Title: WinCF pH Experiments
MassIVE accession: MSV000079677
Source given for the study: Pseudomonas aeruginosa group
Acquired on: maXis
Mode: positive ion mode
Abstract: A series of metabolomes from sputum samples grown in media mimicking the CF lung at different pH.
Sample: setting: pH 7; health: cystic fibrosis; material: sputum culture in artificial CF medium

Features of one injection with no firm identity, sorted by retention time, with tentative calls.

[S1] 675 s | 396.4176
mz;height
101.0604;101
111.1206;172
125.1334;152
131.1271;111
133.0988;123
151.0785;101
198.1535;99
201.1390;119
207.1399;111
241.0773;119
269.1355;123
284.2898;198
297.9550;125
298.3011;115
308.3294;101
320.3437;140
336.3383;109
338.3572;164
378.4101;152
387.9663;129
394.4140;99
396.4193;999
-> Tentative composition C26H54NO+. A better scan would help confirm this.

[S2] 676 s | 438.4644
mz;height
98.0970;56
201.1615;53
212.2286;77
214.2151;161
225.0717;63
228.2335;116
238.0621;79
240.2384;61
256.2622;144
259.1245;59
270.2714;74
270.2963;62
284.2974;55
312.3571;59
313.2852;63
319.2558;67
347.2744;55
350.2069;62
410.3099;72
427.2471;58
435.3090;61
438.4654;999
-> Tentative composition C29H60NO+. A better scan would help confirm this.

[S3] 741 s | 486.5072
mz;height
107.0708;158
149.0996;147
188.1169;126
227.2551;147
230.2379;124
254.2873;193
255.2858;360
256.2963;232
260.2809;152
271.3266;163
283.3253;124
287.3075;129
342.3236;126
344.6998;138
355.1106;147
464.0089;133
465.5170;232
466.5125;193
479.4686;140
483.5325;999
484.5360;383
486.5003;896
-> Fragments with one fitting formula: 107.0708 C4H11O3+. No confident formula. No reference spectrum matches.

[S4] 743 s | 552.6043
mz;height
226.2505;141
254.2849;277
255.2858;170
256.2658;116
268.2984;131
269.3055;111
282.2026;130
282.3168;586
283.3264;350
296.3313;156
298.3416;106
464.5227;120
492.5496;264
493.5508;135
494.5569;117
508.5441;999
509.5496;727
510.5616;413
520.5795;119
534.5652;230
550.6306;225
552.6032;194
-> Mass differences fit CH4O to 520.5795. Ranked ion formulas (unconfirmed): C37H78NO+ (score 0.36, explains 55%). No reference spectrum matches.

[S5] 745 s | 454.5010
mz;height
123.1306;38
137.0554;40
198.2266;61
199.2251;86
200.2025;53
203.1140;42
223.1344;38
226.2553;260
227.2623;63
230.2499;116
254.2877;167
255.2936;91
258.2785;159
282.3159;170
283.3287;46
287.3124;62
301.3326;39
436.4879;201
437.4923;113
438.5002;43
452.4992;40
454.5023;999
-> Mass differences fit H2O to 436.4879. No confident formula. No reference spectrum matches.

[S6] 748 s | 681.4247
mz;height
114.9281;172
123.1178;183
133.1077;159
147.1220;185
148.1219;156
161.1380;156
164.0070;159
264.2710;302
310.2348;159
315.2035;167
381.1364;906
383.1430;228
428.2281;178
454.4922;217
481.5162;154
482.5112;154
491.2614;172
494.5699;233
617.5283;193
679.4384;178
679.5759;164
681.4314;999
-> Fragments with one fitting formula: 123.1178 C9H15+. No confident formula. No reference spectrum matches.

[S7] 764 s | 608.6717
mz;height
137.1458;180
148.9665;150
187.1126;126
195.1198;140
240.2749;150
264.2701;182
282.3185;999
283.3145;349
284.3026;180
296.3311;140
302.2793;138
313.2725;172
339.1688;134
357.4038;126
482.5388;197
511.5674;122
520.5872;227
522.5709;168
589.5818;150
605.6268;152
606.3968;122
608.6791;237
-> Tentative composition C41H86NO+. A better scan would help confirm this. Some main peaks are unassigned, so the spectrum may be mixed.

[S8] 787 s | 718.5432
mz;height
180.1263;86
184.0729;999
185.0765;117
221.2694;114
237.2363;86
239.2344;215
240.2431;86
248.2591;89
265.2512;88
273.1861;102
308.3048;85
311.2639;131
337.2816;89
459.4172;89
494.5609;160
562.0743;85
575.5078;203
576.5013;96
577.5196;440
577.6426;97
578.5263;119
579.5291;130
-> Tentative composition C39H77NO8P+. A better scan would help confirm this. (p = 0.79).
Assigned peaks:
  184.0729 C5H15NO4P+
  265.2512 C18H33O+
  273.1861 C18H25O2+
  459.4172 C31H55O2+
  577.5196 C37H69O4+
  578.5263 C33H73NO4P+
